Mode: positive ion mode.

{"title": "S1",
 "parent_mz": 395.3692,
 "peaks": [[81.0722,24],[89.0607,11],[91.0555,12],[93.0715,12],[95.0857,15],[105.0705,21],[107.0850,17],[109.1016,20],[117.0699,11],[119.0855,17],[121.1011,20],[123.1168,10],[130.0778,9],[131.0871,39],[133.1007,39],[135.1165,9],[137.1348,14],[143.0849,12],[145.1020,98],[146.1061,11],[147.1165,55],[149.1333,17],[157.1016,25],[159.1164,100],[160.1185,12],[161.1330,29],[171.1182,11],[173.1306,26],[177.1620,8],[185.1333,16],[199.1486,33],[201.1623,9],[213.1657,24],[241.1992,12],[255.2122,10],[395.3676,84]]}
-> Ion formula probably C29H47+. Likely class: Steroids and steroid derivatives. Retention 465 s.
Chance of each structure: Ikshusterol, CCC(CCC(C)C1CCC2C3C(O)C=C4CC(O)CCC4(C)C3CCC12C)C(C)C as [M+H-2H2O]+ 0.19; Stigmast-4-ene-3,6-diol, CCC(CCC(C)C1CCC2C3CC(O)C4=CC(O)CCC4(C)C3CCC12C)C(C)C as [M+H-2H2O]+ 0.04; CCC(CCC(C)C1CCC2C3C=CC4=CC=CCC4(C)C3CCC12C)C(C)C as [M+H]+ 0.04; other 0.73
Annotated peaks: m/z 395.3676 C29H47+ precursor; m/z 255.2122 C19H27+; m/z 213.1657 C16H21+; m/z 201.1623 C15H21+; m/z 199.1486 C15H19+; m/z 185.1333 C14H17+; m/z 171.1182 C13H15+; m/z 161.1330 C12H17+; m/z 159.1164 C12H15+; m/z 157.1016 C12H13+; m/z 149.1333 C11H17+; m/z 147.1165 C11H15+; m/z 145.1020 C11H13+; m/z 143.0849 C11H11+; m/z 135.1165 C10H15+; m/z 133.1007 C10H13+; m/z 131.0871 C10H11+; m/z 123.1168 C9H15+; m/z 121.1011 C9H13+; m/z 119.0855 C9H11+; m/z 117.0699 C9H9+; m/z 109.1016 C8H13+; m/z 107.0850 C8H11+; m/z 105.0705 C8H9+; m/z 95.0857 C7H11+; m/z 93.0715 C7H9+; m/z 91.0555 C7H7+

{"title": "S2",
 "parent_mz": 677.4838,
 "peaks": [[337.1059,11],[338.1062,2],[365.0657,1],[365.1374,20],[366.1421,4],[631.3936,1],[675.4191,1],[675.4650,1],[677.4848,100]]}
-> Ion formula probably C34H70NaO11+. This ion alone may not settle the call. Retention 466 s.

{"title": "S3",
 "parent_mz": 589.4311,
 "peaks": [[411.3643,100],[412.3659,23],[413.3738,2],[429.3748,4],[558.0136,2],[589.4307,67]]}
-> Tentatively CCCCCCCCCCCCCCOCCOCCOCCOCCOCCOCCOCCOCCO or a related isomer (C30H62O9, [M+Na]+). This ion alone may not settle the call. Retention 478 s.

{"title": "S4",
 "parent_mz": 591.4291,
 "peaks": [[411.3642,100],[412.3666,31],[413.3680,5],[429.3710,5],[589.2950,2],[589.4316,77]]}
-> Likely formula C35H58O7 ([M+H]+, ion C35H59O7+). Retention 479 s.

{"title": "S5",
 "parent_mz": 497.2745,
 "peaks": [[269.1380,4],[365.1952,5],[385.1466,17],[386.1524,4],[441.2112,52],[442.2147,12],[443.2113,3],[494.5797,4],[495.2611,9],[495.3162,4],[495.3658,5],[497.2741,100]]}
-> Ion formula probably C28H43NaO4P+. This ion alone may not settle the call. Retention 489 s.

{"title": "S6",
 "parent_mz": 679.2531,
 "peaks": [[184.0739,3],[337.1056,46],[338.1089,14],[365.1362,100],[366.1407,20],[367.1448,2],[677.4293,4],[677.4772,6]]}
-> Candidate ion formulas, none certain: C40H39O10+ (score 0.12, explains 87%). Retention 489 s.

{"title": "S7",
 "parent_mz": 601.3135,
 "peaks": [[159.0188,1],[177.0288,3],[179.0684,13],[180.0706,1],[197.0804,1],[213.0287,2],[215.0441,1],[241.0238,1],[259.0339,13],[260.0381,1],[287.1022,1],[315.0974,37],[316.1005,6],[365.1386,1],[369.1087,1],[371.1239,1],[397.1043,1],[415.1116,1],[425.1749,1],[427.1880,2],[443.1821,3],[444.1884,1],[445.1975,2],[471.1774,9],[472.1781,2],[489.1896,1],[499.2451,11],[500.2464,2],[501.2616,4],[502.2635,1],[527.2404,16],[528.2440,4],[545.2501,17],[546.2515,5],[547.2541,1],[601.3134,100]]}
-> Likely formula C28H51O10P ([M+Na]+, ion C28H51NaO10P+). A better scan would help confirm this. Retention 492 s.
Annotated peaks: m/z 601.3134 C28H51NaO10P+ precursor; m/z 545.2501 C24H43NaO10P+ (C4H8 lost); m/z 527.2404 C24H41NaO9P+ (C4H10O lost); m/z 471.1774 C20H33NaO9P+; m/z 443.1821 C19H33NaO8P+; m/z 427.1880 C19H33NaO7P+; m/z 213.0287 C7H11NaO4P+; m/z 179.0684 C8H12NaO3+; m/z 177.0288 C4H11NaO4P+

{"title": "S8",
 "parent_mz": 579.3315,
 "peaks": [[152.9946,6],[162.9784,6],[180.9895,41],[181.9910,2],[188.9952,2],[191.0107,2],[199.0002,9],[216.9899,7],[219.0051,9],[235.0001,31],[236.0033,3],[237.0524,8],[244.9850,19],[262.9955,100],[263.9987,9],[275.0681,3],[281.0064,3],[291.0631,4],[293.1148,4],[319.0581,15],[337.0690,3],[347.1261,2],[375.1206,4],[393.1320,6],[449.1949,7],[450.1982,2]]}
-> Likely formula C28H51O10P ([M+H]+, ion C28H52O10P+). A better scan would help confirm this. Retention 493 s.
Chance of each structure for C28H51O10P [M+H]+: CCCCOC(=O)CC(C(=O)OCCCC)P(=O)(OCCCC)C(CC(=O)OCCCC)C(=O)OCCCC (in silico) 0.13; other 0.87
Annotated peaks: m/z 449.1949 C20H34O9P+; m/z 393.1320 C16H26O9P+; m/z 244.9850 C8H6O7P+; m/z 235.0001 C7H8O7P+; m/z 219.0051 C7H8O6P+; m/z 216.9899 C7H6O6P+; m/z 199.0002 C4H8O7P+; m/z 180.9895 C4H6O6P+; m/z 162.9784 C4H4O5P+; m/z 152.9946 C3H6O5P+

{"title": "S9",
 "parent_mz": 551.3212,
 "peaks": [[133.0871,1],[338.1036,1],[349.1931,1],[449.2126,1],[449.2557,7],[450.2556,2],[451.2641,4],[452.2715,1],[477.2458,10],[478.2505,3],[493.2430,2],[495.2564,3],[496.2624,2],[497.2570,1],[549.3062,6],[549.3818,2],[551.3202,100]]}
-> Ion formula probably C28H48NaO9+. This ion alone may not settle the call. Retention 504 s.
Annotated peaks: m/z 551.3202 C28H48NaO9+ precursor; m/z 495.2564 C24H40NaO9+ (C4H8 lost); m/z 493.2430 C24H38NaO9+ (C4H10 lost); m/z 477.2458 C24H38NaO8+ (C4H10O lost); m/z 451.2641 C23H40NaO7+; m/z 449.2126 C22H34NaO8+; m/z 133.0871 C6H13O3+

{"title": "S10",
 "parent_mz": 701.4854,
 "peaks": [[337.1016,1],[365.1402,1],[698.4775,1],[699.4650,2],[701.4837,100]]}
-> Ion formula probably C36H70NaO11+. A better scan would help confirm this. Retention 507 s.

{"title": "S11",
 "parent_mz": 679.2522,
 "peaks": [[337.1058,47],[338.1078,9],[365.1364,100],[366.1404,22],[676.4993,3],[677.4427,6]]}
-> Candidate ion formulas, none certain: C40H39O10+ (score 0.17, explains 83%). Retention 516 s.

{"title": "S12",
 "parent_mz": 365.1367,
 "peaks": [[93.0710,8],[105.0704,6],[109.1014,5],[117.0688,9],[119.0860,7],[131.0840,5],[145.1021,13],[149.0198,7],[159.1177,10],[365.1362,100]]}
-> Ion formula probably C20H22NaO5+. A better scan would help confirm this. Retention 523 s.
Annotated peaks: m/z 365.1362 C20H22NaO5+ precursor; m/z 159.1177 C12H15+; m/z 149.0198 C6H6NaO3+; m/z 145.1021 C11H13+; m/z 119.0860 C9H11+; m/z 109.1014 C8H13+; m/z 105.0704 C8H9+; m/z 93.0710 C7H9+

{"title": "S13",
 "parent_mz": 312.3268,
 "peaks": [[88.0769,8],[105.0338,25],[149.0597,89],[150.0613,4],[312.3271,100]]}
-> Ion formula C20H42NO+; adduct and structure open. A better scan would help confirm this. Retention 531 s.

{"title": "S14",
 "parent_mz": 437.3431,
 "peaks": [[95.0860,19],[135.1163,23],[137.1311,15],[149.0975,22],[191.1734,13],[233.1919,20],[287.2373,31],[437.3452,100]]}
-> Ion formula probably C30H45O2+. Retention 533 s.
Annotated peaks: m/z 437.3452 C30H45O2+ precursor; m/z 287.2373 C20H31O+; m/z 233.1919 C16H25O+; m/z 149.0975 C10H13O+; m/z 137.1311 C10H17+; m/z 135.1163 C10H15+; m/z 95.0860 C7H11+

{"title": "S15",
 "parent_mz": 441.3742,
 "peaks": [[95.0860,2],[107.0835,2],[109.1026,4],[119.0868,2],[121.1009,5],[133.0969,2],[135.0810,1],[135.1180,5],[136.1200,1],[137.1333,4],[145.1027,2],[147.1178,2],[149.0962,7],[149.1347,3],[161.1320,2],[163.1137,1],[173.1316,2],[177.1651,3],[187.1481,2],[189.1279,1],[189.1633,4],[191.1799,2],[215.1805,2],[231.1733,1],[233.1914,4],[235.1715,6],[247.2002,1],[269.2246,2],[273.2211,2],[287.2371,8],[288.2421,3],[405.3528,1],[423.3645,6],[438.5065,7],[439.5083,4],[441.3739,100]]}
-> Likely formula C30H48O2 ([M+H]+, ion C30H49O2+). A better scan would help confirm this. Retention 534 s.
Chance of each structure for C30H48O2 [M+H]+: 11-oxo-alpha-amyrin, CC1CCC2(C)CCC3(C)C(=CC(=O)C4C5(C)CCC(O)C(C)(C)C5CCC43C)C2C1C 0.12; 11-oxo-beta-amyrin, CC1(C)CCC2(C)CCC3(C)C(=CC(=O)C4C5(C)CCC(O)C(C)(C)C5CCC43C)C2C1 0.10; other 0.78
Annotated peaks: m/z 441.3739 C30H49O2+ precursor; m/z 423.3645 C30H47O+ (H2O lost); m/z 405.3528 C30H45+ (2 H2O lost); m/z 287.2371 C20H31O+; m/z 273.2211 C19H29O+; m/z 269.2246 C20H29+; m/z 235.1715 C15H23O2+; m/z 233.1914 C16H25O+; m/z 231.1733 C16H23O+; m/z 215.1805 C16H23+; m/z 191.1799 C14H23+; m/z 189.1633 C14H21+; m/z 189.1279 C13H17O+; m/z 187.1481 C14H19+; m/z 177.1651 C13H21+; m/z 173.1316 C13H17+; m/z 163.1137 C11H15O+; m/z 161.1320 C12H17+; m/z 149.0962 C10H13O+; m/z 147.1178 C11H15+; m/z 145.1027 C11H13+; m/z 137.1333 C10H17+; m/z 135.1180 C10H15+; m/z 135.0810 C9H11O+; m/z 121.1009 C9H13+; m/z 119.0868 C9H11+; m/z 109.1026 C8H13+; m/z 95.0860 C7H11+

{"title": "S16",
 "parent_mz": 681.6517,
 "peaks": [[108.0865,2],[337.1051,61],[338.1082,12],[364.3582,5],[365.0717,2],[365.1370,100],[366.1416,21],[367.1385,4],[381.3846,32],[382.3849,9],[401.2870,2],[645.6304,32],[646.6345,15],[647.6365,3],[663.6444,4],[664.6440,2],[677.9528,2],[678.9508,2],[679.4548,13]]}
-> Ion formula C42H85N2O4+; adduct and structure open. A better scan would help confirm this. Some main peaks are unassigned, so the spectrum may be mixed. Retention 546 s.

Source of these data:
Species: Homo sapiens
MS platform: maXis
Preparation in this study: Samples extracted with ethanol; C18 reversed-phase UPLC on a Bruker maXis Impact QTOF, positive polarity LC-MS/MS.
Clinical group: healthy late preterm infant
Material: skin swab
Method: C18 RP-UPLC maXis Impact positive mode
Keywords: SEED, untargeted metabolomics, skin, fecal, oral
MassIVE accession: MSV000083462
